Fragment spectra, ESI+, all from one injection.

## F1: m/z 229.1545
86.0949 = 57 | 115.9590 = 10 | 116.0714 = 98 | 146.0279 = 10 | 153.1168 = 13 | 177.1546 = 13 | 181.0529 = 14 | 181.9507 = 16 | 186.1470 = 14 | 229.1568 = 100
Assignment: Losses from the precursor: HNCO to 186.1470. RT 2.0 min.

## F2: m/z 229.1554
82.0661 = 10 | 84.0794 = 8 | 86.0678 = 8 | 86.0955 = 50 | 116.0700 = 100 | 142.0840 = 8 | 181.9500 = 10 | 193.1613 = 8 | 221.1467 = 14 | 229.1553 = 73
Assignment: Assigned ions: 116.0700 C5H10NO2+, 86.0955 C5H12N+. C11H21N2O3+; most likely C11H20N2O3 as [M+H]+. No structure assigned. Likely class: Carboxylic acids and derivatives. RT 2.0 min.

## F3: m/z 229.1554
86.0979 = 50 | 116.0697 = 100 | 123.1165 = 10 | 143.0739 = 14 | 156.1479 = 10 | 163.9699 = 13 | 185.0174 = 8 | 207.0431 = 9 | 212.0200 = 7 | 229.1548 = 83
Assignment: C11H21N2O3+; most likely C11H20N2O3 as [M+H]+. No structure assigned. This scan alone may not settle the call. RT 2.0 min.
Candidates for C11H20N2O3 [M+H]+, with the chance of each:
- H-Ile-Pro-OH, CCC(C)C(N)C(=O)N1CCCC1C(=O)O (0.12)
- none of these (0.88)

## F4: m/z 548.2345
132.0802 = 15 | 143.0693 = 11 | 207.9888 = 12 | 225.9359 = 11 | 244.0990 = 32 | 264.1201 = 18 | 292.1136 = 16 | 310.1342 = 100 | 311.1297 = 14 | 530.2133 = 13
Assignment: By mass alone: 132.0802 C9H10N+. RT 2.0 min.

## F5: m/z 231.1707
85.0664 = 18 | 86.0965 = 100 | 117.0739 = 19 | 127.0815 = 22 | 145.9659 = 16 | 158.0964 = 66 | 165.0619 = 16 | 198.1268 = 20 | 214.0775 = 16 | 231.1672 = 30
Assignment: The ion is C11H23N2O3+. This scan alone may not settle the call. Some main peaks are unassigned, so the spectrum may be mixed. RT 2.0 min.

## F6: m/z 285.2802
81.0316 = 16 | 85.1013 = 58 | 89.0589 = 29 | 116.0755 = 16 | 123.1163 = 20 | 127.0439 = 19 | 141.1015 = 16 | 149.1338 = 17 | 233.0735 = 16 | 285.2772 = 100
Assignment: By mass alone: 85.1013 C6H13+. RT 2.0 min.

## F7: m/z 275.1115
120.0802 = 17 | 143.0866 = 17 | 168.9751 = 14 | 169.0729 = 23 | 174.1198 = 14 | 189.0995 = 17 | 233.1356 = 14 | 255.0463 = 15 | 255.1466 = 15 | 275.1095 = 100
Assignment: By mass alone: 120.0802 C8H10N+. Possible markers: 120.0802 (phenylalanine immonium). RT 2.0 min.

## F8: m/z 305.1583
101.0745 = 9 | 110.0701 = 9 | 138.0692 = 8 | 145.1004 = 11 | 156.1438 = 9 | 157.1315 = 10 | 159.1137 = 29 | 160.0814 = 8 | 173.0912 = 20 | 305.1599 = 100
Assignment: By mass alone: 173.0912 C7H13N2O3+. RT 2.0 min.

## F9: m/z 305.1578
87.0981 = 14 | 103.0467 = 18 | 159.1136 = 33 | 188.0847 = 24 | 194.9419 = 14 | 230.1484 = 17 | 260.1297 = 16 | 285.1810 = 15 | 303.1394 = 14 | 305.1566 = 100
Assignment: The ion is C12H26NaO7+. This ion alone may not settle the call. RT 2.1 min.

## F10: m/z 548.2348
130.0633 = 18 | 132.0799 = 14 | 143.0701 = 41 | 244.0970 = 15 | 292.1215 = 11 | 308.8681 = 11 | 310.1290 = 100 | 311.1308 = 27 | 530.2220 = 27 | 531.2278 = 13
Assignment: Losses from the precursor: H2O to 530.2220. By mass alone: 143.0701 C7H11O3+. RT 2.1 min.

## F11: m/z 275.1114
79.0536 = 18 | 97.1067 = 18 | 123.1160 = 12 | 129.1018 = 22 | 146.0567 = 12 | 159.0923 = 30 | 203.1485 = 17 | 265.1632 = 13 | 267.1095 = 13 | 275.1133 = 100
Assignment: By mass alone: 129.1018 C6H13N2O+, 79.0536 C6H7+. RT 2.1 min.

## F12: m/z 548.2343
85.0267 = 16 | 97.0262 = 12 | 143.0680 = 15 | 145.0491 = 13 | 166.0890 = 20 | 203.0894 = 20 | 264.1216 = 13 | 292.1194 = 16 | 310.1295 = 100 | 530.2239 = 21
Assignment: By mass alone: 145.0491 C6H9O4+. RT 2.1 min.

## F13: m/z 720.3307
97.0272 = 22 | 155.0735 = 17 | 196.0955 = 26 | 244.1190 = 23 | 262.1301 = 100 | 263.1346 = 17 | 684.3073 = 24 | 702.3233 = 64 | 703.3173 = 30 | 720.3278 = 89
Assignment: Losses from the precursor: 2 H2O to 684.3073. RT 2.1 min.

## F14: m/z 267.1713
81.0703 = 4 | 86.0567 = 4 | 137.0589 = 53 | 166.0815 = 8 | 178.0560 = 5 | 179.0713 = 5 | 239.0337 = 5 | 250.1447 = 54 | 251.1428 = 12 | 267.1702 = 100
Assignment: Losses from the precursor: NH3 to 250.1447. RT 2.1 min.

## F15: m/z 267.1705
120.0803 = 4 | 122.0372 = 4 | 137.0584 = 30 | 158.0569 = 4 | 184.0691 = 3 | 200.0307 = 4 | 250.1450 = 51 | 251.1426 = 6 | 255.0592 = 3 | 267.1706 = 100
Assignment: Ion formula probably C14H23N2O3+. RT 2.1 min.

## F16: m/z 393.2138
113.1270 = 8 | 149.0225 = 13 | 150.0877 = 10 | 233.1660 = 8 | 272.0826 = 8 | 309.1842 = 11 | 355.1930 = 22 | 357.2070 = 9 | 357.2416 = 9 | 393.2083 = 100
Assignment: By mass alone: 149.0225 C8H5O3+. Possible markers: 149.0225 (phthalate). RT 2.1 min.

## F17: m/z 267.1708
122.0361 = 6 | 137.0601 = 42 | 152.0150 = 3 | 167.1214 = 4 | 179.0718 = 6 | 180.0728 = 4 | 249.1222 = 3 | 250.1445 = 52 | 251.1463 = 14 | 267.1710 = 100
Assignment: Ion formula probably C14H23N2O3+. RT 2.1 min.

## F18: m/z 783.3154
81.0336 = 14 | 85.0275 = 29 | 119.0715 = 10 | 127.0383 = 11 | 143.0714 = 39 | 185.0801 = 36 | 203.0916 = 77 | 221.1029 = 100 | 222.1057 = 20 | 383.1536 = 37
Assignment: By mass alone: 127.0383 C6H7O3+, 81.0336 C5H5O+. RT 2.1 min.

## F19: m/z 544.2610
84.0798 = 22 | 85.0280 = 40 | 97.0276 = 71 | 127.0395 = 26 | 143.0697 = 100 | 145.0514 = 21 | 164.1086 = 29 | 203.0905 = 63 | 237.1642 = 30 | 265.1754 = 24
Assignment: By mass alone: 143.0697 C7H11O3+, 85.0280 C4H5O2+. RT 2.2 min.

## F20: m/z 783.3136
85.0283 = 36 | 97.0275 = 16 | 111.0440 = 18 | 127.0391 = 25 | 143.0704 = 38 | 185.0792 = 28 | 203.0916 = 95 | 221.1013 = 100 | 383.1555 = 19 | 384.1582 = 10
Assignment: By mass alone: 143.0704 C7H11O3+, 127.0391 C6H7O3+, 111.0440 C6H7O2+, 85.0283 C4H5O2+. RT 2.2 min.

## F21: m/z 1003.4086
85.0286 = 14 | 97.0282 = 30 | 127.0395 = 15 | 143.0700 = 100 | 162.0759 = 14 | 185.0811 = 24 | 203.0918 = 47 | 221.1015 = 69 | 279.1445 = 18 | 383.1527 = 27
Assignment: By mass alone: 162.0759 C6H12NO4+, 143.0700 C7H11O3+, 97.0282 C5H5O2+, 85.0286 C4H5O2+. RT 2.2 min.

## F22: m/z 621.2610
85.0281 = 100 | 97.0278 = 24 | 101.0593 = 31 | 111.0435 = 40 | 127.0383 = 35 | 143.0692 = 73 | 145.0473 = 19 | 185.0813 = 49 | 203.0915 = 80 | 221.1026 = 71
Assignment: Main product ions: 203.0915 C9H15O5+, 85.0281 C4H5O2+. C24H45O18+; most likely C24H44O18 as [M+H]+. No structure assigned. RT 2.2 min.

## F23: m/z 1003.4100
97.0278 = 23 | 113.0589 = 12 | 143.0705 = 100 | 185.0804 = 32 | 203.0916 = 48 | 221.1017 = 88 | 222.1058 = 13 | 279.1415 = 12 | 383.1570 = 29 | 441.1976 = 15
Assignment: By mass alone: 97.0278 C5H5O2+. RT 2.2 min.

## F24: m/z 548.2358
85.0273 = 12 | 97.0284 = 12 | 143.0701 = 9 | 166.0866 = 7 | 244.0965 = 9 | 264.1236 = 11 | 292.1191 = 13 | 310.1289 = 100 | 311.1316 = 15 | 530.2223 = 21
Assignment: Peaks explained: 530.2223 C24H36NO12+, 97.0284 C5H5O2+, 85.0273 C4H5O2+. Ion formula probably C24H38NO13+. RT 2.2 min.

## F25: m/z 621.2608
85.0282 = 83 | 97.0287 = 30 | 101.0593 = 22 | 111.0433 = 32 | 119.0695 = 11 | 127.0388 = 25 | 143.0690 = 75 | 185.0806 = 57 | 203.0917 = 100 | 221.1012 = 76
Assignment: C24H45O18+; most likely C24H44O18 as [M+H]+. No structure assigned. Likely class: Organooxygen compounds. RT 2.2 min.

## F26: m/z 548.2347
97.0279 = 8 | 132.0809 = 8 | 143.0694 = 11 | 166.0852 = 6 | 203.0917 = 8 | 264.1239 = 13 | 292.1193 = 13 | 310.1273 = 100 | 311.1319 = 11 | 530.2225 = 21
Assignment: Ion formula probably C24H38NO13+. RT 2.2 min.

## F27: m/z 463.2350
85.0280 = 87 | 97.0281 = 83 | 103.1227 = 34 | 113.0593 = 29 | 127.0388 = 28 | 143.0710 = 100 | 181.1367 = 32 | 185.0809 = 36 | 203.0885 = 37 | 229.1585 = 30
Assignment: By mass alone: 127.0388 C6H7O3+, 113.0593 C6H9O2+, 103.1227 C5H15N2+, 97.0281 C5H5O2+, 85.0280 C4H5O2+. RT 2.2 min.

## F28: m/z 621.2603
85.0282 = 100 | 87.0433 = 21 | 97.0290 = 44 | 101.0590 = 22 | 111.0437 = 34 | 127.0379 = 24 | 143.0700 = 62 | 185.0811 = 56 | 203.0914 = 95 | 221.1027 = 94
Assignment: C24H45O18+; most likely C24H44O18 as [M+H]+. No structure assigned. RT 2.2 min.

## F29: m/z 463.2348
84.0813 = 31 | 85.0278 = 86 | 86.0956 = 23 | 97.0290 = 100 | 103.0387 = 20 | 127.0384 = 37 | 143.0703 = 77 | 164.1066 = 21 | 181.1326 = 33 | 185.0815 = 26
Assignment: By mass alone: 164.1066 C10H14NO+, 143.0703 C7H11O3+, 127.0384 C6H7O3+, 103.0387 C4H7O3+, 85.0278 C4H5O2+. RT 2.2 min.

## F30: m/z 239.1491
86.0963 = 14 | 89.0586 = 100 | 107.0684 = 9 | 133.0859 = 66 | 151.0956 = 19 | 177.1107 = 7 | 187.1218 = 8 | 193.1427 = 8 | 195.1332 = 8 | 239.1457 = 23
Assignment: By mass alone: 133.0859 C6H13O3+, 86.0963 C5H12N+. Possible markers: 133.0859 (polyethylene glycol unit). RT 2.2 min.

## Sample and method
Species: Homo sapiens
Mass spectrometer: maXis
Preparation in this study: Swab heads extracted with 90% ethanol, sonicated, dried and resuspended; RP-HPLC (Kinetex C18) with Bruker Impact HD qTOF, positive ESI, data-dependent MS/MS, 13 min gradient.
Method: RP C18 LC-MS/MS positive, maXis qTOF
Extract: 90% ethanol
Material: feces (swab extract)
Dataset: AMG 500 antibiotics 09222016
